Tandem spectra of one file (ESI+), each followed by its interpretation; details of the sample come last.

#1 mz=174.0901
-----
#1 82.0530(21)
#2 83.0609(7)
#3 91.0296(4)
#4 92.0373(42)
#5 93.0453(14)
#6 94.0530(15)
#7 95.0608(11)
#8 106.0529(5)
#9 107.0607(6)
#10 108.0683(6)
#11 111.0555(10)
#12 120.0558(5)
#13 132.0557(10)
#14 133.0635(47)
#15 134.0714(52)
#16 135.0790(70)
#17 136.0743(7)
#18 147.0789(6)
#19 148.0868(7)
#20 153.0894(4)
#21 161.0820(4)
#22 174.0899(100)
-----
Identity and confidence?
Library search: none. Formula: undetermined. Low-mass fragments fit 107.0607 C6H7N2+. RT 443 s.

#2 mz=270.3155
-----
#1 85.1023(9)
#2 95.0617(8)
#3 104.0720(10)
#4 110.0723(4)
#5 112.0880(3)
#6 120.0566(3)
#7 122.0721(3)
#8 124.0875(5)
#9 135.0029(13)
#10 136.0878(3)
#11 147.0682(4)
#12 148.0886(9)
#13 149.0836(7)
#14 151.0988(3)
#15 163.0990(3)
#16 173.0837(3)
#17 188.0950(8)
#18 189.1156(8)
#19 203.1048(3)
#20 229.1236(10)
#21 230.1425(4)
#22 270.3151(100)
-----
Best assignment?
Ion formula probably C18H40N+. This scan alone may not settle the call. RT 443 s.

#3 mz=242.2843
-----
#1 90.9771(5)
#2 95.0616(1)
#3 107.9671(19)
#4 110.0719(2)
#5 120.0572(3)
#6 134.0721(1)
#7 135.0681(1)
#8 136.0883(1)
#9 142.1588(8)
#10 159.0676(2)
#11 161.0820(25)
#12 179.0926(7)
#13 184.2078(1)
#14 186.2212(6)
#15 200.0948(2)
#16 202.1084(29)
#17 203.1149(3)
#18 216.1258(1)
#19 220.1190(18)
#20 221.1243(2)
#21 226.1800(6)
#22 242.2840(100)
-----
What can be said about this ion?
Ion formula probably C16H36N+. RT 443 s.

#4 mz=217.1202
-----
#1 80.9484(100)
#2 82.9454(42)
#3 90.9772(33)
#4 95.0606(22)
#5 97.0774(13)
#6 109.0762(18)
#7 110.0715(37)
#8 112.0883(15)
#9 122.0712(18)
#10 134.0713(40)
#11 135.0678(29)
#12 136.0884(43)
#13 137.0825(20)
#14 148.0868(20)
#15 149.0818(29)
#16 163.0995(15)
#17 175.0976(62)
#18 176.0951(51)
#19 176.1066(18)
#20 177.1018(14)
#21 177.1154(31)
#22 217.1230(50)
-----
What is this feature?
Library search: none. Formula: undetermined. Low-mass fragments fit 148.0868 C8H10N3+, 122.0712 C6H8N3+, 109.0762 C6H9N2+, 95.0606 C5H7N2+. RT 444 s.

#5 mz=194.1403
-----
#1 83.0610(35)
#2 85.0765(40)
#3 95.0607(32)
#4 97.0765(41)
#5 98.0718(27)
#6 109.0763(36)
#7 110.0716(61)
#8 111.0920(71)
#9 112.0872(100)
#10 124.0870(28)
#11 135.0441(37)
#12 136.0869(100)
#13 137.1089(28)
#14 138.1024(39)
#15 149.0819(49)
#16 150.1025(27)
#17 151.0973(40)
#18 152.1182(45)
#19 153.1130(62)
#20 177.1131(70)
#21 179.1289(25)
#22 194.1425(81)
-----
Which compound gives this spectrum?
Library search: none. Tentative formulas, best first: C9H16N5+ (92% of fragment height). Top candidate: [M+H]+ of C9H15N5. Assuming C9H16N5+: fragment formulas: 153.1130 C7H13N4+, 152.1182 C8H14N3+, 151.0973 C7H11N4+, 150.1025 C8H12N3+, 149.0819 C7H9N4+, 138.1024 C7H12N3+, 136.0869 C7H10N3+, 124.0870 C6H10N3+, 112.0872 C5H10N3+, 111.0920 C6H11N2+, 110.0716 C5H8N3+, 109.0763 C6H9N2+, 98.0718 C4H8N3+, 97.0765 C5H9N2+, 95.0607 C5H7N2+, 85.0765 C4H9N2+, 83.0610 C4H7N2+. Precursor loses NH3 to 177.1131, C2H7N to 149.0819. RT 445 s.

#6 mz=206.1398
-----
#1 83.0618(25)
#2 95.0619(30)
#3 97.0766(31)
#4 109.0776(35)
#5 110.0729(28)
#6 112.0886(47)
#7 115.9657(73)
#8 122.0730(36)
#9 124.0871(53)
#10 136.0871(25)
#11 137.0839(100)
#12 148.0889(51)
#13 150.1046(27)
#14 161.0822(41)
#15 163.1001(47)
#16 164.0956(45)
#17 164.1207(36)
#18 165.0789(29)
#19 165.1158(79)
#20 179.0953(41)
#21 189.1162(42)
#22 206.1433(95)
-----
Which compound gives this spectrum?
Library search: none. Formula: undetermined. Precursor loses C2H7N to 161.0822. Low-mass fragments fit 97.0766 C5H9N2+. RT 445 s.

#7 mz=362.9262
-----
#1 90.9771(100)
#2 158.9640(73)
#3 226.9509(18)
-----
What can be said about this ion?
Reads as salt cluster ion (C5H5O10Na6+). RT 446 s.

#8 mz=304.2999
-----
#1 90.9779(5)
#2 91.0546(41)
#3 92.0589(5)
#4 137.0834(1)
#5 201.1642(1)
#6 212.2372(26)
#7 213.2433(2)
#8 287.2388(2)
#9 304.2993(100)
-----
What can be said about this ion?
Likely Benzododecinium, CCCCCCCCCCCC[N+](C)(C)Cc1ccccc1 or a close isomer (C21H38N, [M]+). This scan alone may not settle the call. RT 447 s.
Ranked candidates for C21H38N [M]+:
- Benzododecinium, CCCCCCCCCCCC[N+](C)(C)Cc1ccccc1: 0.90
- something else: 0.10
Peaks:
- m/z 91.0546 C7H7+
- m/z 212.2372 C14H30N+ (C7H8 lost)
- m/z 304.2993 C21H38N+ precursor

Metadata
Source given for the study: environmental samples
Mass spectrometer: Q-Exactive
Preparation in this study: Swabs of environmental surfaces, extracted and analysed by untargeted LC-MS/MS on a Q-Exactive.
Sample: setting: human habitat; material: environmental swab
Title: MS Human Habitat Group 2
Accession: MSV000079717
